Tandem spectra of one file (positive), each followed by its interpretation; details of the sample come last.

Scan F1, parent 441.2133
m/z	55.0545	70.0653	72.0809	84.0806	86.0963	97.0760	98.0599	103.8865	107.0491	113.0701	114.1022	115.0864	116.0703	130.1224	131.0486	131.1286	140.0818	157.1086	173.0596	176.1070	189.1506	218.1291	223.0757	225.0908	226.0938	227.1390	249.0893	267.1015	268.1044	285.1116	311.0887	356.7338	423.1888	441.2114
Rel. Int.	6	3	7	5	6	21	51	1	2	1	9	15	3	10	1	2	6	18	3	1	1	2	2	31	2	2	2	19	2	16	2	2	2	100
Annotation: Ion C23H29N4O5+, likely [M+H]+ of C23H28N4O5; structure open. Observed at 3.1 min.
Peak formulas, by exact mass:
  441.2114: C23H29N4O5+ precursor
  285.1116: C17H17O4+
  267.1015: C17H15O3+
  225.0908: C15H13O2+
  173.0596: C11H9O2+
  157.1086: C6H13N4O+
  140.0818: C6H10N3O+
  130.1224: C7H16NO+
  116.0703: C5H10NO2+
  115.0864: C5H11N2O+
  114.1022: C5H12N3+
  98.0599: C5H8NO+
  97.0760: C5H9N2+
  86.0963: C5H12N+
  84.0806: C5H10N+
  72.0809: C4H10N+
  70.0653: C4H8N+
  55.0545: C4H7+
Chance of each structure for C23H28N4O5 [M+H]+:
  N=C(N)NCCCCNC(=O)C1c2cc(CCC(=O)O)ccc2OC1c1ccc(O)cc1 (in silico), p=0.13
  N=C(N)NCCCCNC(=O)C1C(c2ccc(O)cc2)C(C(=O)O)C1c1ccc(O)cc1 (in silico), p=0.03
  none of these, p=0.84

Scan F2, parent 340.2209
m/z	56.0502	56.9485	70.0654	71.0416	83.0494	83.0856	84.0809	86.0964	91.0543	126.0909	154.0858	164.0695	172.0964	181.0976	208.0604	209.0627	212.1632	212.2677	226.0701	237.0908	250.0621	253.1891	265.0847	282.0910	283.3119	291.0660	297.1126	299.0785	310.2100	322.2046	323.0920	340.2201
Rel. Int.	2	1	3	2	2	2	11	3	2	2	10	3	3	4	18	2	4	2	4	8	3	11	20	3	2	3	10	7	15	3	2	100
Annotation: Mass differences fit CH2O to 310.2100. Low-mass fragments fit 91.0543 C7H7+, 86.0964 C5H12N+, 84.0809 C5H10N+, 83.0856 C6H11+, 83.0494 C5H7O+, 70.0654 C4H8N+, 56.0502 C3H6N+. Often a marker: 86.0964 (leucine or isoleucine immonium), 84.0809 (lysine or pipecolate immonium); isomers are possible. Observed at 3.1 min.

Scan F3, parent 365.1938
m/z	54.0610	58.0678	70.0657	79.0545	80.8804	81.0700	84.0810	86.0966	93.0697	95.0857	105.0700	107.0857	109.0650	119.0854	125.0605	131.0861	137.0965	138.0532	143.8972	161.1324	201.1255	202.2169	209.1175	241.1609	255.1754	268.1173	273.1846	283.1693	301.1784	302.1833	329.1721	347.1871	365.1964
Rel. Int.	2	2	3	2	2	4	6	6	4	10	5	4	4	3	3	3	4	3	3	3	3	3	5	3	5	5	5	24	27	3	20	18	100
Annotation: Mass differences fit 2 H2O to 329.1721, CH2O2 + H2O to 301.1784. Low-mass fragments fit 161.1324 C12H17+, 137.0965 C9H13O+, 131.0861 C10H11+, 119.0854 C9H11+, 109.0650 C7H9O+, 107.0857 C8H11+, 105.0700 C8H9+, 95.0857 C7H11+, 93.0697 C7H9+, 86.0966 C5H12N+, 84.0810 C5H10N+, 81.0700 C6H9+, 79.0545 C6H7+, 70.0657 C4H8N+. Often a marker: 86.0966 (leucine or isoleucine immonium), 84.0810 (lysine or pipecolate immonium); isomers are possible. Observed at 3.1 min.

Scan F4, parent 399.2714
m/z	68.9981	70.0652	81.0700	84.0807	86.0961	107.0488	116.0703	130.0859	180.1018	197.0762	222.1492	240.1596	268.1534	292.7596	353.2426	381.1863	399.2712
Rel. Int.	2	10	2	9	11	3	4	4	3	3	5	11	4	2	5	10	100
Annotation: Low-mass fragments fit 116.0703 C5H10NO2+, 86.0961 C5H12N+, 84.0807 C5H10N+, 81.0700 C6H9+, 70.0652 C4H8N+. Often a marker: 86.0961 (leucine or isoleucine immonium), 84.0807 (lysine or pipecolate immonium), 70.0652 (proline immonium); isomers are possible. Observed at 3.1 min.

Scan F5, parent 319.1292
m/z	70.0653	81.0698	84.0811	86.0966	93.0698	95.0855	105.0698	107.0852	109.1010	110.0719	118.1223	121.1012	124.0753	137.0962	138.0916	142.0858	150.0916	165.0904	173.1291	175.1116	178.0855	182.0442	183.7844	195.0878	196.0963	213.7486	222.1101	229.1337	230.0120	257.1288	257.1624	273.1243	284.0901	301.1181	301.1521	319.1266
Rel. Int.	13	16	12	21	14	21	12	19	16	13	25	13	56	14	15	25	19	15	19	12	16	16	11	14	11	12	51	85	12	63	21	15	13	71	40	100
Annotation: Probably not a sample metabolite as such: calcium adduct ion, CaC13H24N2O3Na+. Observed at 3.1 min.

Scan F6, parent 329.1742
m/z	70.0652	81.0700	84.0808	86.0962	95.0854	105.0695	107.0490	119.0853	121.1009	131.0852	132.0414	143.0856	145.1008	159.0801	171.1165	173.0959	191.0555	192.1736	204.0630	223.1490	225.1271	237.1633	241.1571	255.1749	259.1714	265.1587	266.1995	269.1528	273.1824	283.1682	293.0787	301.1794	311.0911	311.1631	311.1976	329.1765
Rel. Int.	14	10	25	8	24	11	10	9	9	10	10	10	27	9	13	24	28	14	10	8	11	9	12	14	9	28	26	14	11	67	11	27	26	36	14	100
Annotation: Mass differences fit H2O to 311.1631, CO to 301.1794, CH2O2 to 283.1682, CH2O2 + H2O to 265.1587. Low-mass fragments fit 171.1165 C13H15+, 145.1008 C11H13+, 143.0856 C11H11+, 131.0852 C10H11+, 121.1009 C9H13+, 119.0853 C9H11+, 107.0490 C7H7O+, 105.0695 C8H9+, 95.0854 C7H11+, 86.0962 C5H12N+, 84.0808 C5H10N+, 81.0700 C6H9+, 70.0652 C4H8N+. Often a marker: 84.0808 (lysine or pipecolate immonium), 70.0652 (proline immonium); isomers are possible. Observed at 3.1 min.

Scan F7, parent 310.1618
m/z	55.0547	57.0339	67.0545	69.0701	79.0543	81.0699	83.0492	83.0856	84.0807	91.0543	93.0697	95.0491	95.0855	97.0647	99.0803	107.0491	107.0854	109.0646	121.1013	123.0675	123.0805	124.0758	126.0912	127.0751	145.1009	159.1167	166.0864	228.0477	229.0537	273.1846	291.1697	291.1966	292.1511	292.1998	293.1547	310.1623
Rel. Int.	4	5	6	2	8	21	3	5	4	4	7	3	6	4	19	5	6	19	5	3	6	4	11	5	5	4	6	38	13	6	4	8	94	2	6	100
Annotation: Ion C14H25NNaO5+, likely [M+Na]+ of C14H25NO5; structure open. This ion alone may not settle the call. Observed at 3.1 min.
Peak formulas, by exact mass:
  310.1623: C14H25NNaO5+ precursor
  292.1511: C14H23NNaO4+ loss of H2O
  166.0864: C9H12NO2+
  159.1167: C12H15+
  145.1009: C11H13+
  127.0751: C7H11O2+
  126.0912: C7H12NO+
  124.0758: C7H10NO+
  123.0805: C8H11O+
  121.1013: C9H13+
  109.0646: C7H9O+
  107.0854: C8H11+
  107.0491: C7H7O+
  99.0803: C6H11O+
  97.0647: C6H9O+
  95.0855: C7H11+
  93.0697: C7H9+
  91.0543: C7H7+
  84.0807: C5H10N+
  83.0856: C6H11+
  81.0699: C6H9+
  79.0543: C6H7+
  67.0545: C5H7+
  57.0339: C3H5O+
  55.0547: C4H7+

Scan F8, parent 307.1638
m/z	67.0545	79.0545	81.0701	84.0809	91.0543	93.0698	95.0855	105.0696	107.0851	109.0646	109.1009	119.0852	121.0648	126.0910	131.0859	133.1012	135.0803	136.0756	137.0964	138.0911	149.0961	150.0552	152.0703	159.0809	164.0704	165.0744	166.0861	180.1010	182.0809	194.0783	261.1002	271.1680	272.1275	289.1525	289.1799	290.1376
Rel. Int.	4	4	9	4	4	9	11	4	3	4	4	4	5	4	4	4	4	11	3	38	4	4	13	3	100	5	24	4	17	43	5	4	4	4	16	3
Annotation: Best ion formula, uncertain: C16H23N2O4+. This scan alone may not settle the call. Observed at 3.1 min.
Peak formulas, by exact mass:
  182.0809: C9H12NO3+
  166.0861: C9H12NO2+
  164.0704: C9H10NO2+
  152.0703: C8H10NO2+
  150.0552: C8H8NO2+
  149.0961: C10H13O+
  138.0911: C8H12NO+
  136.0756: C8H10NO+
  135.0803: C9H11O+
  126.0910: C7H12NO+
  121.0648: C8H9O+
  119.0852: C9H11+
  109.0646: C7H9O+
  95.0855: C7H11+
  93.0698: C7H9+
  84.0809: C5H10N+
  81.0701: C6H9+
  79.0545: C6H7+
  67.0545: C5H7+

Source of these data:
Source: Mus musculus
Acquired on: Q Exactive
Sample: extract: methanol-water (1:1); time: surgery; strain: C57BL/6N; latitude and longitude as deposited: 42.06 N, 87.67 W; method: C18 reverse phase, positive mode, Q Exactive; material: stool; treatment: MV; sleep: ad libitum
Data set: ONR Primary - Stool
Tags: sleep, GNPS, ONR, Stool, Metabolomics
Repository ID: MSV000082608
